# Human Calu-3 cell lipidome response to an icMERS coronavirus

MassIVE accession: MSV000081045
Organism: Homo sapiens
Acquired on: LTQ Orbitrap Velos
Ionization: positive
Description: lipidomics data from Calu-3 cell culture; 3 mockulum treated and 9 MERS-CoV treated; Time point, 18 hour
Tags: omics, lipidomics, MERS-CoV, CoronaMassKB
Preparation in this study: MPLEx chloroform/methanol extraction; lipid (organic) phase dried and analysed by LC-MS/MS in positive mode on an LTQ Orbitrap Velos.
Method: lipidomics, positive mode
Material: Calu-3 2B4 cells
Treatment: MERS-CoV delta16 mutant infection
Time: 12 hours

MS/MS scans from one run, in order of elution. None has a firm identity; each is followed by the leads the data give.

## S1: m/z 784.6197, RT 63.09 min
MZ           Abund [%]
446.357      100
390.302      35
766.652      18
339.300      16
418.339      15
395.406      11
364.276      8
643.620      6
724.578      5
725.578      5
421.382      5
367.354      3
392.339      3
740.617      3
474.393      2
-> The ion is C45H87NO7P+. This scan alone may not settle the call.

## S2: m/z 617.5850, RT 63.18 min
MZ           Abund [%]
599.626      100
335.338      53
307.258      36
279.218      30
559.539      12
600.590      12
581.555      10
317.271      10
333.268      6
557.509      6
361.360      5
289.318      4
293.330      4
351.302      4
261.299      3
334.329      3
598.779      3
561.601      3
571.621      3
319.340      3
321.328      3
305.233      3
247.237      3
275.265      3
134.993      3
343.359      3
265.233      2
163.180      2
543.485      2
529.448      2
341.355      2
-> Best ion formula, uncertain: C41H77O3+. This scan alone may not settle the call. Some main peaks are unassigned, so the spectrum may be mixed.

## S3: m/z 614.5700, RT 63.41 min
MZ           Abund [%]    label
264.269      100          C18H34N+
551.595      17
292.299      15           C20H38N+
313.271      6
221.187      4
341.302      4
141.010      4
514.667      3
410.406      3
291.175      3
432.099      3
409.685      3
119.043      3
154.064      3
-> The ion is C37H76NO5+. Likely class: Glycerolipids. This scan alone may not settle the call. (p = 0.95)

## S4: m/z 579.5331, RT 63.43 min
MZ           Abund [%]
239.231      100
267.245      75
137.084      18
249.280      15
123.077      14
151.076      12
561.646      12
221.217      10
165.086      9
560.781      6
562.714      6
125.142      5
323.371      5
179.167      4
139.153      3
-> The ion is C37H71O4+. This scan alone may not settle the call.

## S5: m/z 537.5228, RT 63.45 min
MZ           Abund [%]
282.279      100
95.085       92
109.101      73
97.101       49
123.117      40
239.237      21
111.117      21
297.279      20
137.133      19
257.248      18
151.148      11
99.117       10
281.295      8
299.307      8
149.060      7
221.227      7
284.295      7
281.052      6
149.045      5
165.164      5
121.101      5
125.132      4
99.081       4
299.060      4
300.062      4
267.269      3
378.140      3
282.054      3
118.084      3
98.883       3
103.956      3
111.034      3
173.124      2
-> Small ions: 151.148 C11H19+, 137.133 C10H17+, 123.117 C9H15+, 111.117 C8H15+, 109.101 C8H13+, 99.117 C7H15+, 97.101 C7H13+, 95.085 C7H11+. No formula scored well. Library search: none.

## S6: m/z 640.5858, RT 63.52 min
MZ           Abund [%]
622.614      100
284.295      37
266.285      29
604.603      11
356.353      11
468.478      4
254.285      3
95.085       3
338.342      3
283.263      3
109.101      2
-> The ion is C39H78NO5+. Some main peaks are unassigned, so the spectrum may be mixed.

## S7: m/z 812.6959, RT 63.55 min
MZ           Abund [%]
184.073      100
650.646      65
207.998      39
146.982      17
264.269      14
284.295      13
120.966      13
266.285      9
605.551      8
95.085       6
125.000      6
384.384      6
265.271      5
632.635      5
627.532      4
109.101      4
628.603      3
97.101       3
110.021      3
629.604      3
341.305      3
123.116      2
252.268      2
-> Neutral losses: C6H10O5 to 650.646. Small ions: 95.085 C7H11+. No formula scored well. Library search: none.

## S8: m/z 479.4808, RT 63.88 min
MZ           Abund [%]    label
479.483      100          C32H63O2+ (precursor)
425.436      54           C28H57O2+ (loss of C4H6)
95.085       12           C7H11+
426.440      11
97.101       11           C7H13+
109.101      10           C8H13+
123.117      8            C9H15+
111.117      7            C8H15+
137.133      4            C10H17+
153.128      4            C10H17O+
149.133      4            C11H17+
139.112      4            C9H15O+
135.117      4            C10H15+
163.148      3            C12H19+
125.133      3            C9H17+
125.096      3            C8H13O+
405.410      3            C28H53O+ (loss of C4H10O)
167.143      3            C11H19O+
103.075      2            C5H11O2+
121.101      2            C9H13+
181.159      2            C12H21O+
177.164      2            C13H21+
407.426      2            C28H55O+ (loss of C4H8O)
195.175      2
389.416      2
313.311      2
151.149      2
243.232      2
229.217      2
191.180      2
209.190      2
271.264      2
257.248      1
223.206      1
299.295      1
387.400      1
-> Best ion formula, uncertain: C32H63O2+. (p = 0.58)

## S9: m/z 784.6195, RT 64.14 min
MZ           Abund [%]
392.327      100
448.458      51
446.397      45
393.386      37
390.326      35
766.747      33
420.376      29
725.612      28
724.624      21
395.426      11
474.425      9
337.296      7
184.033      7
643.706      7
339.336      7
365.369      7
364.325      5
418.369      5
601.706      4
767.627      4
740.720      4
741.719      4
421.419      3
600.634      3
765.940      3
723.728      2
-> Best ion formula, uncertain: C45H87NO7P+.

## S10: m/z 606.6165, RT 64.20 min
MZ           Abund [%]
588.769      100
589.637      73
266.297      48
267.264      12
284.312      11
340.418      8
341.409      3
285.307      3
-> The ion is C40H80NO2+. This scan alone may not settle the call. Some main peaks are unassigned, so the spectrum may be mixed.

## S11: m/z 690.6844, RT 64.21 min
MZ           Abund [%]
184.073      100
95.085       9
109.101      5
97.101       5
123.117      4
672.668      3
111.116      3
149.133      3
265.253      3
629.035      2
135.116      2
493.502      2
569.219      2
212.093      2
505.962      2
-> Small ions: 109.101 C8H13+, 97.101 C7H13+, 95.085 C7H11+. No formula scored well. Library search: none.

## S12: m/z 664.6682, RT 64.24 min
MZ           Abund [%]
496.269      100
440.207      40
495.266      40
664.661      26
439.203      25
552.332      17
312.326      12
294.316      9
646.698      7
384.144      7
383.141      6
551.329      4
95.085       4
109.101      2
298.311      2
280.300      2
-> Reads as inorganic or metal-containing ion. This scan alone may not settle the call. (p = 0.78)

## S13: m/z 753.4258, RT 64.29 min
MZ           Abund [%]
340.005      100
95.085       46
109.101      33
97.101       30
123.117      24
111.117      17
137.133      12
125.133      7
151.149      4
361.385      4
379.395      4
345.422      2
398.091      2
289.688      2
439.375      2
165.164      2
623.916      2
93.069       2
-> Small ions: 137.133 C10H17+, 125.133 C9H17+, 123.117 C9H15+, 111.117 C8H15+, 109.101 C8H13+, 97.101 C7H13+, 95.085 C7H11+. No formula scored well. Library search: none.

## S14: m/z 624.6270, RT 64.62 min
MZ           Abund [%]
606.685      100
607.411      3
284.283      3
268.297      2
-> Best ion formula, uncertain: C40H82NO3+. Some main peaks are unassigned, so the spectrum may be mixed.

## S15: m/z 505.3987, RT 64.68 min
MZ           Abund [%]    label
109.101      100          C8H13+
95.085       86           C7H11+
123.117      79           C9H15+
97.101       58           C7H13+
151.148      48           C11H19+
137.133      41           C10H17+
111.117      29           C8H15+
306.316      27           C21H40N+
177.163      21
165.165      19           C12H21+
307.145      17
377.205      17
453.942      16
394.738      15
166.854      15
93.980       14
250.772      13
-> Best ion formula, uncertain: C30H53N2O4+. This scan alone may not settle the call. (p = 0.81)

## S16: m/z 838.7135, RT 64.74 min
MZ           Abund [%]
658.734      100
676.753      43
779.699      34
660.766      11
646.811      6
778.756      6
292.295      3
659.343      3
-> Ion C50H96NO8+, likely [M+H]+ of C50H95NO8; structure open. Likely class: Sphingolipids. This scan alone may not settle the call. (p = 0.91)
